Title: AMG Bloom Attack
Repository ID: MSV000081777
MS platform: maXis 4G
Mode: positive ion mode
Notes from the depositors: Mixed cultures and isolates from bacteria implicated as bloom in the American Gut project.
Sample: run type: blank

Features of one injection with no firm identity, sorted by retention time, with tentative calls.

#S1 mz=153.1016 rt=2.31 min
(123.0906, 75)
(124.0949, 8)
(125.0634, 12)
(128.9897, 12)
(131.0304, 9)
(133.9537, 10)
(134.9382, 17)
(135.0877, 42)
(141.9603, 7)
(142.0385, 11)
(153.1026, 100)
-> Composition C8H13N2O+; not identified further. A better scan would help confirm this.

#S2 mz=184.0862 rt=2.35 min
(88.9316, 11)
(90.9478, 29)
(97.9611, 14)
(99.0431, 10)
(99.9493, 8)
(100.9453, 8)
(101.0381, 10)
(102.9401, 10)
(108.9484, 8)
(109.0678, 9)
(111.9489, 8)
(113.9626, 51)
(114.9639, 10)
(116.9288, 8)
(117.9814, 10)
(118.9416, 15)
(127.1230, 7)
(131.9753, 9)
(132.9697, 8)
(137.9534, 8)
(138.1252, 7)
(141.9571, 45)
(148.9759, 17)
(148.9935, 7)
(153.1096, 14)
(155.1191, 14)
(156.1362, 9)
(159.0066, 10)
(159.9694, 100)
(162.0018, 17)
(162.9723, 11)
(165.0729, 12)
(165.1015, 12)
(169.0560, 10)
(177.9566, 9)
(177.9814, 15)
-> Reads as inorganic or metal-containing ion. A better scan would help confirm this. (p = 0.78)

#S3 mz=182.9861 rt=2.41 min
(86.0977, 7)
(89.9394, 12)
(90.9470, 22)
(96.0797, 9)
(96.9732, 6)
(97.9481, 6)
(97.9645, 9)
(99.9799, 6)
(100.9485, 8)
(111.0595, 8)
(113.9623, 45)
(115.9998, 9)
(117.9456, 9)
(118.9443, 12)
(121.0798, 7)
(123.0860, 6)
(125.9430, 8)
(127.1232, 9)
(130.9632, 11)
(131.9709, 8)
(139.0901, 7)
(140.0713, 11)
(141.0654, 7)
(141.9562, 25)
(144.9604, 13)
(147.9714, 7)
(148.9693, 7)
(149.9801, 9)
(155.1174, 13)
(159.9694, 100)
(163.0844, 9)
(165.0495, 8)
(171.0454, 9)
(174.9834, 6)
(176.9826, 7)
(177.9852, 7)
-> Reads as inorganic or metal-containing ion. A better scan would help confirm this. (p = 0.78)

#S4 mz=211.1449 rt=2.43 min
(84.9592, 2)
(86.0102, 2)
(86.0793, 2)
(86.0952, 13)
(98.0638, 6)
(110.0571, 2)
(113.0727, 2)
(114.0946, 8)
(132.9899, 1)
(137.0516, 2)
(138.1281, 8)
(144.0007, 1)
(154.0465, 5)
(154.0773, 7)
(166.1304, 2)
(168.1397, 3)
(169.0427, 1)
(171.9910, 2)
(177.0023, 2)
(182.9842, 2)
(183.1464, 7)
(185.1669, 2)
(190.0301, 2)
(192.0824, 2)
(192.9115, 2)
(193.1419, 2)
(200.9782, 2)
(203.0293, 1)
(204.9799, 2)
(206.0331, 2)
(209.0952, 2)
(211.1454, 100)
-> [M+H]+ of C11H18N2O2; a weak lead is Cyclo(proline-leucine), CC(C)CC1NC(=O)C2CCCN2C1=O or something close to it.

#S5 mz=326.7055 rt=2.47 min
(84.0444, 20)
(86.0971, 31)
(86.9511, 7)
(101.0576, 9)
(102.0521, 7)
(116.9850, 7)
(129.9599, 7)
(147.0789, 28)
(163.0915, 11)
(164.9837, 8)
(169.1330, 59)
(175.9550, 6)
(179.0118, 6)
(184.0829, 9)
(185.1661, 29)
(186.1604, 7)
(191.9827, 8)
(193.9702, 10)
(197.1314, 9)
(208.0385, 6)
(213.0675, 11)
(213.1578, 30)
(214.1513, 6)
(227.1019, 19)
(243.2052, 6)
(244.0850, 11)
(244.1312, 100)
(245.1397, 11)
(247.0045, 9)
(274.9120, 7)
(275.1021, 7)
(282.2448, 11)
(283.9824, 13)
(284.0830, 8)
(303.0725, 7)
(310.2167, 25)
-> Unknown.

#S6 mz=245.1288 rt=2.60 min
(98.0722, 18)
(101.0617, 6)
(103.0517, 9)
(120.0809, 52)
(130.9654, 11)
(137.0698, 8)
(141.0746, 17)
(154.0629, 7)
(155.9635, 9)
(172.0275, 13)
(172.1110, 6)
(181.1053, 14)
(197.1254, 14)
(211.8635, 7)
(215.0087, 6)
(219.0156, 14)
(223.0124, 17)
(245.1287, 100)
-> C14H17N2O2+; most likely C14H16N2O2 as [M+H]+. No structure assigned.

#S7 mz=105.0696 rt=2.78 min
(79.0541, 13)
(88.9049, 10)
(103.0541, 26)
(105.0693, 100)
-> Composition C8H9+; not identified further.

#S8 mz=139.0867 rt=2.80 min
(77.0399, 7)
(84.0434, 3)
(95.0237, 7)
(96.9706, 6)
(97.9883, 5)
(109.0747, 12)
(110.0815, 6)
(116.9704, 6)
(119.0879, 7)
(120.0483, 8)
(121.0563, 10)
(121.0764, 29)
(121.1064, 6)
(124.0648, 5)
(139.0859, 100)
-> C7H11N2O+; most likely C7H10N2O as [M+H]+. No structure assigned.

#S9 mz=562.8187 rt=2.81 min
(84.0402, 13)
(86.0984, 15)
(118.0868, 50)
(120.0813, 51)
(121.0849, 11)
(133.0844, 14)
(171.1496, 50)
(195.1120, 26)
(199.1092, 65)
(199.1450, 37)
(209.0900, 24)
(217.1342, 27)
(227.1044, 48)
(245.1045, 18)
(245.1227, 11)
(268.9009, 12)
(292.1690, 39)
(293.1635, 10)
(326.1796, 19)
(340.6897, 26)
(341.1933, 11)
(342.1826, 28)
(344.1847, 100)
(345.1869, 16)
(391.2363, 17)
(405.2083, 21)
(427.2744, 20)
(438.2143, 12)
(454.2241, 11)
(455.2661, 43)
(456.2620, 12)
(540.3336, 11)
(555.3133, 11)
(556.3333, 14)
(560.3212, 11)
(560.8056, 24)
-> No confident match or formula.

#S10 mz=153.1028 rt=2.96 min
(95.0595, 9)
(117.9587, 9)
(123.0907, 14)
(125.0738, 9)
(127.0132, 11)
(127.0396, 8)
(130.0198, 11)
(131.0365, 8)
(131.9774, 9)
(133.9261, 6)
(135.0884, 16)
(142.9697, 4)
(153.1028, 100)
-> Composition C8H13N2O+; not identified further. A better scan would help confirm this.

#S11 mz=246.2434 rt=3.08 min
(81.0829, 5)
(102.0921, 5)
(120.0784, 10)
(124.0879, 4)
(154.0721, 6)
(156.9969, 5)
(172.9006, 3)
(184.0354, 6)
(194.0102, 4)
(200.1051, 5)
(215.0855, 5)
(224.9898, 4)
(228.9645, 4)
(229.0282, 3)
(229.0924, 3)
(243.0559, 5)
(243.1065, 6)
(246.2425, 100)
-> Best ion formula, uncertain: C14H32NO2+. A better scan would help confirm this.

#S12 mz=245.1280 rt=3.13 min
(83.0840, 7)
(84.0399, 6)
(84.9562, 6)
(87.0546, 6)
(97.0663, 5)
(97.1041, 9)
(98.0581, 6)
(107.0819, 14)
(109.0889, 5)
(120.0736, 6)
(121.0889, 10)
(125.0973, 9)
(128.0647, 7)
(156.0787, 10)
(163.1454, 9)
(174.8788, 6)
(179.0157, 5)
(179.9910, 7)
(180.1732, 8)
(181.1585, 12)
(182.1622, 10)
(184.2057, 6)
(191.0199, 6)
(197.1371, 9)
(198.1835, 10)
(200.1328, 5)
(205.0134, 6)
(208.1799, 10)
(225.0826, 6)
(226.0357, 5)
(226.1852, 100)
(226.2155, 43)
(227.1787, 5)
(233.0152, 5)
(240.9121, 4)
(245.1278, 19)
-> Best ion formula, uncertain: C14H17N2O2+. A better scan would help confirm this. Much of the strong signal is not assigned to this ion.

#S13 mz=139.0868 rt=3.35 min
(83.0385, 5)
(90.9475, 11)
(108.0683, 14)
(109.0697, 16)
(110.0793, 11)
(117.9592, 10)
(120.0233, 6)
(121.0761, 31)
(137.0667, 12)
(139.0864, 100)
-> C7H11N2O+; most likely C7H10N2O as [M+H]+. No structure assigned.

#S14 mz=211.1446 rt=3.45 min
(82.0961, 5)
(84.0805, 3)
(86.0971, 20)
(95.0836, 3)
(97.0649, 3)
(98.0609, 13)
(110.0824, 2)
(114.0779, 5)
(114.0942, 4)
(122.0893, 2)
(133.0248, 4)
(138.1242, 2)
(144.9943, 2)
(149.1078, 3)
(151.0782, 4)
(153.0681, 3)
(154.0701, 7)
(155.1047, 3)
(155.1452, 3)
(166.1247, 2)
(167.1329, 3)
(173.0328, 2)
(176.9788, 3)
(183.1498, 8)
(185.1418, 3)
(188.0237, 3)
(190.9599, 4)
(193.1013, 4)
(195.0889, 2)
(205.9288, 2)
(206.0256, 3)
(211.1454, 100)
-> Best ion formula, uncertain: C11H19N2O2+.

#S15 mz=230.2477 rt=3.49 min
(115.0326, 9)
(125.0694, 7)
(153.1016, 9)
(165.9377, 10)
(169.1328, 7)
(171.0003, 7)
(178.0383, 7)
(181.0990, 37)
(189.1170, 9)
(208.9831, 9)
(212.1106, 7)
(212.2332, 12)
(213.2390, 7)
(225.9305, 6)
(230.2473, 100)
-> Best ion formula, uncertain: C14H32NO+. A better scan would help confirm this.

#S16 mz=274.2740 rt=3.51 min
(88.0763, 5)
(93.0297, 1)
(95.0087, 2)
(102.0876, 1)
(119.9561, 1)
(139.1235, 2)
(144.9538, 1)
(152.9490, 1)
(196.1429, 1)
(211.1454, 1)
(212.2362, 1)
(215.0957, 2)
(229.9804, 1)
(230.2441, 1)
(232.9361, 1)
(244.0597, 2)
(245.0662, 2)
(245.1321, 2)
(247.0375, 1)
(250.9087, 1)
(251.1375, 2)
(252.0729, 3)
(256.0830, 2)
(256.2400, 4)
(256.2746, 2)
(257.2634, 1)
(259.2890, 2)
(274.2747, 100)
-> Best ion formula, uncertain: C16H36NO2+.
